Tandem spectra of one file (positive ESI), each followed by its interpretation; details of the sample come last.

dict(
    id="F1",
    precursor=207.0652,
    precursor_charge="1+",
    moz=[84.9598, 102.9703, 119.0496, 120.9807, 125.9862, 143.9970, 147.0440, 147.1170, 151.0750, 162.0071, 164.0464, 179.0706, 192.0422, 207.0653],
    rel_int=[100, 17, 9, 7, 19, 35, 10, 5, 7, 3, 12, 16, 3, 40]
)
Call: Likely calcium adduct ion: CaC5H15N2O4+. Eluted at 291 s.

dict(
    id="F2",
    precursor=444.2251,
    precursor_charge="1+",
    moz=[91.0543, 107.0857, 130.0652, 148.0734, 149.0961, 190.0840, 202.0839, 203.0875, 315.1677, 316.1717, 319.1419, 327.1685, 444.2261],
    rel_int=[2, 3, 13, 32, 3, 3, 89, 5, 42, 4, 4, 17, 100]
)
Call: Tentative composition C25H31N3NaO3+. Class: Indoles and derivatives. Eluted at 293 s.
Peak assignments: 444.2261: precursor; 327.1685: C17H24N2NaO3+ (C8H7N lost); 319.1419: C18H20N2NaO2+ (C7H11NO lost); 315.1677: C16H24N2NaO3+ (C9H7N lost); 202.0839: C10H13NNaO2+; 148.0734: C7H11NNaO+; 130.0652: C9H8N+

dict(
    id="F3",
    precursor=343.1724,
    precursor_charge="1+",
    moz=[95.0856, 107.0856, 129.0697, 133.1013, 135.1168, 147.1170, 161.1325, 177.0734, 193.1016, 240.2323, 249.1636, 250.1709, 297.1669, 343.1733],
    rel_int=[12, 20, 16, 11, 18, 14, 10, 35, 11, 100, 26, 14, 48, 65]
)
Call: Tentative composition C21H27O2S+. Eluted at 293 s.
Peak assignments: 343.1733: precursor; 297.1669: C20H25S+ (CH2O2 lost); 250.1709: C19H22+•; 249.1636: C19H21+ (C2H6O2S lost); 193.1016: C15H13+ (C6H14O2S lost); 177.0734: C11H13S+ (C10H14O2 lost); 161.1325: C12H17+ (C9H10O2S lost); 147.1170: C11H15+ (C10H12O2S lost); 135.1168: C10H15+; 133.1013: C10H13+; 129.0697: C10H9+; 107.0856: C8H11+; 95.0856: C7H11+

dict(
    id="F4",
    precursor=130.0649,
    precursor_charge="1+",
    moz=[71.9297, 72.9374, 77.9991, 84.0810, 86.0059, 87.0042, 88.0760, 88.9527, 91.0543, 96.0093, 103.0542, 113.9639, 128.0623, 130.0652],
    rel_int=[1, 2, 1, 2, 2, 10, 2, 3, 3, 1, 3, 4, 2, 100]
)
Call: Mass differences fit HCN to 103.0542. Small ions: 103.0542 C8H7+. Formula: undetermined. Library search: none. Eluted at 293 s.

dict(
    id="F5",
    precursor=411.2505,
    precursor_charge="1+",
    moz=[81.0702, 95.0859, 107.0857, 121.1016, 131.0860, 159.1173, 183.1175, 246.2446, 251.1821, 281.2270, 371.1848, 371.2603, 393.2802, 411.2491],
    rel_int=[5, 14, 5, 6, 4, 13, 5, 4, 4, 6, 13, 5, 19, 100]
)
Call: Tentative composition C24H36NaO4+. Eluted at 294 s.
Peak assignments: 411.2491: precursor; 281.2270: C21H29+ (C3H7NaO4 lost); 183.1175: C14H15+; 159.1173: C12H15+; 131.0860: C10H11+; 121.1016: C9H13+; 107.0857: C8H11+; 95.0859: C7H11+; 81.0702: C6H9+

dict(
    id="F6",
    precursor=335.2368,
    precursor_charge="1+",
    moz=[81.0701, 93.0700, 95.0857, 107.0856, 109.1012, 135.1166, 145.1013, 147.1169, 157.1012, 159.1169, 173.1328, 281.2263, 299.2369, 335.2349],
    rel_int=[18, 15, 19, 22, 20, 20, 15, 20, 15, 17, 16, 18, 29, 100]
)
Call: Formula candidates: C24H31O+ (score 0.87, explains 96%). Assuming C24H31O+: fragments: 281.2263 C21H29+, 173.1328 C13H17+, 159.1169 C12H15+, 157.1012 C12H13+, 147.1169 C11H15+, 145.1013 C11H13+, 135.1166 C10H15+, 109.1012 C8H13+, 107.0856 C8H11+, 95.0857 C7H11+, 93.0700 C7H9+, 81.0701 C6H9+. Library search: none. Eluted at 294 s.

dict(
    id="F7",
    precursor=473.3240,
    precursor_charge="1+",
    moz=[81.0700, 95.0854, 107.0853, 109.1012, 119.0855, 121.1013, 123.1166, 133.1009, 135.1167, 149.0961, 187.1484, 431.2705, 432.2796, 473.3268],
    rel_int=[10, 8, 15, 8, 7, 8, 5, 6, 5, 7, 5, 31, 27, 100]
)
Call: C29H45O5+; most likely C29H44O5 as [M+H]+. No structure assigned. A better scan would help confirm this. Eluted at 296 s.
Peak assignments: 473.3268: precursor; 187.1484: C14H19+; 149.0961: C10H13O+; 135.1167: C10H15+; 133.1009: C10H13+; 123.1166: C9H15+; 121.1013: C9H13+; 119.0855: C9H11+; 109.1012: C8H13+; 107.0853: C8H11+; 95.0854: C7H11+; 81.0700: C6H9+

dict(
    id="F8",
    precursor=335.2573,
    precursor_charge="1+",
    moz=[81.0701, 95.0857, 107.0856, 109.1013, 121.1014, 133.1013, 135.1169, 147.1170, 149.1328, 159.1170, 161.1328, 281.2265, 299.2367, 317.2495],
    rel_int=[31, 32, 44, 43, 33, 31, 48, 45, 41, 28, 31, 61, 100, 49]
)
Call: Mass differences fit 2 H2O to 299.2367, 3 H2O to 281.2265. Small ions: 161.1328 C12H17+, 159.1170 C12H15+, 149.1328 C11H17+, 147.1170 C11H15+, 135.1169 C10H15+, 133.1013 C10H13+, 121.1014 C9H13+, 109.1013 C8H13+, 107.0856 C8H11+, 95.0857 C7H11+, 81.0701 C6H9+. Formula: undetermined. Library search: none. Eluted at 296 s.

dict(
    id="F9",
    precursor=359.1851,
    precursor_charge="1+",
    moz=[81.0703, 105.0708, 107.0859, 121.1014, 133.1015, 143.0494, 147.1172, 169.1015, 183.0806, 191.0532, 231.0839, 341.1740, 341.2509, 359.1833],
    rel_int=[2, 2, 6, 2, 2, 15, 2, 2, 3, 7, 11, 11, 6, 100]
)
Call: Mass differences fit H2O to 341.1740. Small ions: 169.1015 C13H13+, 147.1172 C11H15+, 133.1015 C10H13+, 121.1014 C9H13+, 107.0859 C8H11+, 81.0703 C6H9+. Formula: undetermined. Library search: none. Eluted at 296 s.

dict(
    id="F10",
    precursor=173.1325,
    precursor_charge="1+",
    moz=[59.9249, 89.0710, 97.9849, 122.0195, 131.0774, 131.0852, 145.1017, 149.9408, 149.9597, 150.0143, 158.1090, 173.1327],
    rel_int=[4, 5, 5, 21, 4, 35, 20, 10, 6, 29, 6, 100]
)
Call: Composition C13H17+; not identified further. Eluted at 298 s.

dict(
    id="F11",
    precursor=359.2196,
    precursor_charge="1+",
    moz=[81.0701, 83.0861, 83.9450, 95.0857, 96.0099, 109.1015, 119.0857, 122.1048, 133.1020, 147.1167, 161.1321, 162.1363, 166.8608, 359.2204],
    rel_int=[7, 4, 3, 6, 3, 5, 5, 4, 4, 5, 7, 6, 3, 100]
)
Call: Tentative composition C20H32NaO4+. A better scan would help confirm this. Eluted at 299 s.
Peak assignments: 359.2204: precursor; 161.1321: C12H17+ (C8H15NaO4 lost); 147.1167: C11H15+; 133.1020: C10H13+; 119.0857: C9H11+; 109.1015: C8H13+; 95.0857: C7H11+; 83.0861: C6H11+; 81.0701: C6H9+
Structure candidates for C20H32O4 [M+Na]+, most likely first: Prostaglandin A1, CCCCCC(O)C=CC1C=CC(=O)C1CCCCCCC(=O)O 0.07; CC1C(=O)C2(C)CCC3C(CCC4CC(O)CCC43C)C2C1(O)O 0.03; PGB1, CCCCCC(O)C=CC1=C(CCCCCCC(=O)O)C(=O)CC1 0.03; other 0.87

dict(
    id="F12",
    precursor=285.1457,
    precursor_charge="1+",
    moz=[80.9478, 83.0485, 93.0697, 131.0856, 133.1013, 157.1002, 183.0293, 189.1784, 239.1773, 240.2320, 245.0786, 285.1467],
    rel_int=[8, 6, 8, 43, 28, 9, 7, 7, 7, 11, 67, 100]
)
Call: Composition C16H22NaO3+; not identified further. Another ion of the same compound would help confirm this. Eluted at 300 s.

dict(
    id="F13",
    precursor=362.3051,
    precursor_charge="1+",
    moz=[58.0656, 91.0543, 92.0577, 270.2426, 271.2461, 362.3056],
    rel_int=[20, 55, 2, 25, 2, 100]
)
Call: Likely C[N+](C)(CCCCCCCCCCCCCC(=O)O)Cc1ccccc1 or a close isomer (C23H40NO2, [M]+). Eluted at 300 s.
Peak assignments: 362.3056: precursor; 270.2426: C16H32NO2+ (C7H8 lost); 91.0543: C7H7+; 58.0656: C3H8N+
Structure candidates for C23H40NO2 [M]+, most likely first: C[N+](C)(CCCCCCCCCCCCCC(=O)O)Cc1ccccc1 0.77; other 0.23

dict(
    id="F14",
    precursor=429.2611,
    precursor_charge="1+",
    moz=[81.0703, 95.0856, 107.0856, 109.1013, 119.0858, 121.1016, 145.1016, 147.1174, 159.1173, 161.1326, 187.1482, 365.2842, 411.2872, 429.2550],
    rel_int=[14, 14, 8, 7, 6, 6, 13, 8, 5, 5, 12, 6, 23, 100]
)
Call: Small ions: 161.1326 C12H17+, 159.1173 C12H15+, 147.1174 C11H15+, 145.1016 C11H13+, 121.1016 C9H13+, 119.0858 C9H11+, 109.1013 C8H13+, 107.0856 C8H11+, 95.0856 C7H11+, 81.0703 C6H9+. Formula: undetermined. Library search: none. Eluted at 301 s.

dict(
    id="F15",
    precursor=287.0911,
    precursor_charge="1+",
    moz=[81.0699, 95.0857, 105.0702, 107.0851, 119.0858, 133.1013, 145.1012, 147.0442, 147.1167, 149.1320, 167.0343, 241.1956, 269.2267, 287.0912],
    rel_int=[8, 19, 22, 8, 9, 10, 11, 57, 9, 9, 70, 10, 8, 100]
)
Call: [M+H]+ of C16H14O5; a weak lead is Sakuranetin, COc1cc(O)c2c(c1)OC(c1ccc(O)cc1)CC2=O or something close to it. Eluted at 301 s.
Peak assignments: 287.0912: precursor; 167.0343: C8H7O4+ (C8H8O lost); 147.0442: C9H7O2+ (C7H8O3 lost); 119.0858: C9H11+ (C7H4O5 lost); 107.0851: C8H11+ (C8H4O5 lost); 105.0702: C8H9+ (C8H6O5 lost); 81.0699: C6H9+
Structure candidates for C16H14O5 [M+H]+, most likely first: Helichrysetin, COc1cc(O)cc(O)c1C(=O)C=Cc1ccc(O)cc1 0.11; Sakuranetin, COc1cc(O)c2c(c1)OC(c1ccc(O)cc1)CC2=O 0.11; COc1cc(O)cc2c1C(=O)CC(c1ccc(O)cc1)O2 0.03; other 0.75

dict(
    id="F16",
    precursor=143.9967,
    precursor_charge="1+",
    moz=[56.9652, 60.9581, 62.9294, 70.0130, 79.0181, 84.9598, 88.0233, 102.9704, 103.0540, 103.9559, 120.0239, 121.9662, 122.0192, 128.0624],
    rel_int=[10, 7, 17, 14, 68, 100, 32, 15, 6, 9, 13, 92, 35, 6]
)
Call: Likely inorganic or metal-containing ion. A better scan would help confirm this. Eluted at 302 s.

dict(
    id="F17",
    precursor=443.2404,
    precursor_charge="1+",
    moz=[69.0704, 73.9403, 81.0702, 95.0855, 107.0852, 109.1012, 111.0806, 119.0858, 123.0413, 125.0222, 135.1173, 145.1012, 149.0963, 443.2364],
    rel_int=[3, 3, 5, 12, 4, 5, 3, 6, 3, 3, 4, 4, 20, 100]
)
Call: Small ions: 149.0963 C10H13O+, 145.1012 C11H13+, 135.1173 C10H15+, 119.0858 C9H11+, 111.0806 C7H11O+, 109.1012 C8H13+, 107.0852 C8H11+, 95.0855 C7H11+, 81.0702 C6H9+, 69.0704 C5H9+. Formula candidates: C24H36NaO6+ (score 0.09, explains 89%). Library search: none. Eluted at 303 s.

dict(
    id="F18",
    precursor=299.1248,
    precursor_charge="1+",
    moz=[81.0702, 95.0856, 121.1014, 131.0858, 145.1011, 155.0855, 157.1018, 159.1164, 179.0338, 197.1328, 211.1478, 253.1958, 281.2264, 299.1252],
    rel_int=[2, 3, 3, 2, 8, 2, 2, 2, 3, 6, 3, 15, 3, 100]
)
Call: Composition C16H20NaO4+; not identified further. Another ion of the same compound would help confirm this. Eluted at 304 s.
Peak assignments: 299.1252: precursor; 197.1328: C15H17+ (CH3NaO4 lost); 179.0338: C9H7O4+ (C7H13Na lost); 159.1164: C12H15+ (C4H5NaO4 lost); 157.1018: C12H13+ (C4H7NaO4 lost); 155.0855: C12H11+ (C4H9NaO4 lost); 145.1011: C11H13+ (C5H7NaO4 lost); 131.0858: C10H11+ (C6H9NaO4 lost); 121.1014: C9H13+ (C7H7NaO4 lost); 95.0856: C7H11+; 81.0702: C6H9+

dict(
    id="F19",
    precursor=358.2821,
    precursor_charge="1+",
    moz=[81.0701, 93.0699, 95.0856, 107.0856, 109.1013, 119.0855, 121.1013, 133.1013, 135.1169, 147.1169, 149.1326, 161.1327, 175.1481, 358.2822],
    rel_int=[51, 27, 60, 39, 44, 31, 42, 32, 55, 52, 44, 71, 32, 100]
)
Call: Small ions: 161.1327 C12H17+, 149.1326 C11H17+, 147.1169 C11H15+, 135.1169 C10H15+, 133.1013 C10H13+, 121.1013 C9H13+, 119.0855 C9H11+, 109.1013 C8H13+, 107.0856 C8H11+, 95.0856 C7H11+, 93.0699 C7H9+, 81.0701 C6H9+. Formula: undetermined. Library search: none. Eluted at 304 s.

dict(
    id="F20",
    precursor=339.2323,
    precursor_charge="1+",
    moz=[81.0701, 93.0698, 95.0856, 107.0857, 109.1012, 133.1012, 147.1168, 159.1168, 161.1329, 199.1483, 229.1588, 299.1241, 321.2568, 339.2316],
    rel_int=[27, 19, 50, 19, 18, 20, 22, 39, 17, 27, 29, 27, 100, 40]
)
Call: Small ions: 161.1329 C12H17+, 159.1168 C12H15+, 147.1168 C11H15+, 133.1012 C10H13+, 109.1012 C8H13+, 107.0857 C8H11+, 95.0856 C7H11+, 93.0698 C7H9+, 81.0701 C6H9+. Formula: undetermined. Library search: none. Eluted at 305 s.

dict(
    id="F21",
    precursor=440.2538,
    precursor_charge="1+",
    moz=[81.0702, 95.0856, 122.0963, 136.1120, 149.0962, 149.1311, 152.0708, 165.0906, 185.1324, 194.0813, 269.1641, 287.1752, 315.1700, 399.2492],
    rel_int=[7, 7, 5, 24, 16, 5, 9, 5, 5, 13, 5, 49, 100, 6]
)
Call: Tentative composition C25H34N3O4+. The call may need more than this one scan. Eluted at 305 s.
Peak assignments: 315.1700: C18H23N2O3+ (C7H11NO lost); 287.1752: C17H23N2O2+ (C8H11NO2 lost); 269.1641: C17H21N2O+ (C8H13NO3 lost); 194.0813: C10H12NO3+; 185.1324: C14H17+; 165.0906: C10H13O2+; 152.0708: C8H10NO2+; 149.0962: C10H13O+; 136.1120: C9H14N+; 122.0963: C8H12N+; 95.0856: C7H11+; 81.0702: C6H9+

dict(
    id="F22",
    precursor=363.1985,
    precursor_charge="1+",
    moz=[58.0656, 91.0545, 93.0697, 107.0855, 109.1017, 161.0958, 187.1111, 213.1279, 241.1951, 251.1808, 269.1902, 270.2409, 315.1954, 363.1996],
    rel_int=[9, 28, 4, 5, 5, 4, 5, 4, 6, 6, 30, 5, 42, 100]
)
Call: Mass differences fit CH4S to 315.1954. Small ions: 109.1017 C8H13+, 107.0855 C8H11+, 93.0697 C7H9+, 91.0545 C7H7+, 58.0656 C3H8N+. Formula: undetermined. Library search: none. Eluted at 307 s.

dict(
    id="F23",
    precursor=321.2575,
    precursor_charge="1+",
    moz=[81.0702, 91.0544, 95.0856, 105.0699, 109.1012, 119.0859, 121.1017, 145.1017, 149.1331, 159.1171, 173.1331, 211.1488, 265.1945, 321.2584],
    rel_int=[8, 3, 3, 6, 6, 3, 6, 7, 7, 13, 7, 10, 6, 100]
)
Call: Tentative composition C24H33+. A better scan would help confirm this. Eluted at 307 s.
Peak assignments: 321.2584: precursor; 265.1945: C20H25+ (C4H8 lost); 211.1488: C16H19+ (C8H14 lost); 173.1331: C13H17+ (C11H16 lost); 159.1171: C12H15+ (C12H18 lost); 149.1331: C11H17+ (C13H16 lost); 145.1017: C11H13+ (C13H20 lost); 121.1017: C9H13+; 119.0859: C9H11+; 109.1012: C8H13+; 105.0699: C8H9+; 95.0856: C7H11+; 91.0544: C7H7+; 81.0702: C6H9+
Structure candidates for C24H36O2 [M+H-2H2O]+, most likely first: CC12CCC(O)CC1=CC(O)C1C2CCC2(C)C(C3=CCCC3)CCC12 0.26; CC#CC(C)(O)C1CCC2C3CC=C4CC(O)CCC4(C)C3CCC21C 0.05; CC12CCC(C3=CCCC3)CC1=CC(O)C1C2CCC2(C)C(O)CCC12 0.05; C=CCC1(O)CC2C3CC=C4CC(O)CCC4(C)C3CCC2(C)C1=CC 0.03; other 0.61

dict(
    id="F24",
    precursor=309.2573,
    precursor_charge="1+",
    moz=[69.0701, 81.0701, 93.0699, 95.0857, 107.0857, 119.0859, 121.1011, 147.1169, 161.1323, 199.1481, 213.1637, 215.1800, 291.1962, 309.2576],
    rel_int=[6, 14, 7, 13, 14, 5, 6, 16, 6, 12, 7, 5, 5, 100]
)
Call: Tentative composition C23H33+. A better scan would help confirm this. Eluted at 308 s.
Peak assignments: 309.2576: precursor; 215.1800: C16H23+ (C7H10 lost); 213.1637: C16H21+ (C7H12 lost); 199.1481: C15H19+ (C8H14 lost); 161.1323: C12H17+ (C11H16 lost); 147.1169: C11H15+ (C12H18 lost); 121.1011: C9H13+ (C14H20 lost); 119.0859: C9H11+ (C14H22 lost); 107.0857: C8H11+; 95.0857: C7H11+; 93.0699: C7H9+; 81.0701: C6H9+; 69.0701: C5H9+

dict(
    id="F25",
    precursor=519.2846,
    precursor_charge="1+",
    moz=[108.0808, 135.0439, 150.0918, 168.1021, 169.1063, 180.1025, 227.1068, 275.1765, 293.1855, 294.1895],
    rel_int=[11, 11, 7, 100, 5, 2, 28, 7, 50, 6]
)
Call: Small ions: 150.0918 C9H12NO+, 108.0808 C7H10N+. Formula candidates: C31H39N2O5+ (score 0.39, explains 75%). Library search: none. Eluted at 309 s.

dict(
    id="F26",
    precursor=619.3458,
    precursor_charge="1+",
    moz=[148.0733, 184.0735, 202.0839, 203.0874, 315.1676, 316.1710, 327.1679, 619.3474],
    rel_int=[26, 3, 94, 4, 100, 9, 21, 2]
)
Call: Likely Stercobilinogen, CCC1C(=O)NC(Cc2[nH]c(Cc3[nH]c(CC4NC(=O)C(C)C4CC)c(C)c3CCC(=O)O)c(CCC(=O)O)c2C)C1C (C33H48N4O6, [M+Na]+). Eluted at 309 s.
Peak assignments: 619.3474: precursor; 202.0839: C10H13NNaO2+; 148.0733: C7H11NNaO+
Structure candidates for C33H48N4O6 [M+Na]+, most likely first: Stercobilinogen, CCC1C(=O)NC(Cc2[nH]c(Cc3[nH]c(CC4NC(=O)C(C)C4CC)c(C)c3CCC(=O)O)c(CCC(=O)O)c2C)C1C 0.77; other 0.23

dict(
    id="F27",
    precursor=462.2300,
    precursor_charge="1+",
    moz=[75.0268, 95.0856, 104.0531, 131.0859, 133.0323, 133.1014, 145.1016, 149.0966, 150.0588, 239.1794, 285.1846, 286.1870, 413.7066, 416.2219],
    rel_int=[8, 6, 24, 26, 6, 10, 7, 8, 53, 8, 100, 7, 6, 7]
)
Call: Small ions: 149.0966 C10H13O+, 145.1016 C11H13+, 133.1014 C10H13+, 131.0859 C10H11+, 95.0856 C7H11+. Formula candidates: C25H36NO5S+ (score 0.50, explains 76%). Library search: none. Eluted at 310 s.

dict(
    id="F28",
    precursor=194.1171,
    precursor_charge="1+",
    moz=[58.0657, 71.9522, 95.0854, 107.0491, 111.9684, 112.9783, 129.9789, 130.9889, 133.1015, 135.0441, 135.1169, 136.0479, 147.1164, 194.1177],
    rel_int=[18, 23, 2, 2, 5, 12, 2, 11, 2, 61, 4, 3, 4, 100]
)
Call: C11H16NO2+; most likely C11H16NO2 as [M]+. No structure assigned. Eluted at 310 s.
Peak assignments: 194.1177: precursor; 135.1169: C10H15+ (CHNO2 lost); 135.0441: C8H7O2+ (C3H9N lost); 107.0491: C7H7O+ (C4H9NO lost); 58.0657: C3H8N+ (C8H8O2 lost)
Structure candidates for C11H16NO2 [M]+, most likely first: (4-carboxyphenyl)methyl-trimethylazanium, C[N+](C)(C)Cc1ccc(C(=O)O)cc1 0.48; (3-carboxyphenyl)methyl-trimethylazanium, C[N+](C)(C)Cc1cccc(C(=O)O)c1 0.03; other 0.49

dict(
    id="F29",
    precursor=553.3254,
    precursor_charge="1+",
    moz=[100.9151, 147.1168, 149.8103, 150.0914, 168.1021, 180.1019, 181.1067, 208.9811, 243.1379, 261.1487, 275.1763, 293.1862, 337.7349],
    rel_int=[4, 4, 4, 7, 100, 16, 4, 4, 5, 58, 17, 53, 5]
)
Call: Small ions: 150.0914 C9H12NO+. Formula candidates: C32H45N2O6+ (score 0.09, explains 84%). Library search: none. Eluted at 311 s.

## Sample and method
Species: Rattus norvegicus
Mass spectrometer: Q Exactive
Preparation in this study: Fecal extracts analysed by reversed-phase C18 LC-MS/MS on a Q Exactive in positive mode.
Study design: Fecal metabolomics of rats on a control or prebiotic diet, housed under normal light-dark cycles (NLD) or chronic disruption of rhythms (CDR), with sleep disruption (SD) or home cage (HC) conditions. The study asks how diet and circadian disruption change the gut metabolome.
Material: feces
Treatment: prebiotic diet
Setting: chronic disruption of rhythms
Title: ONR Primary - Rat - fecal
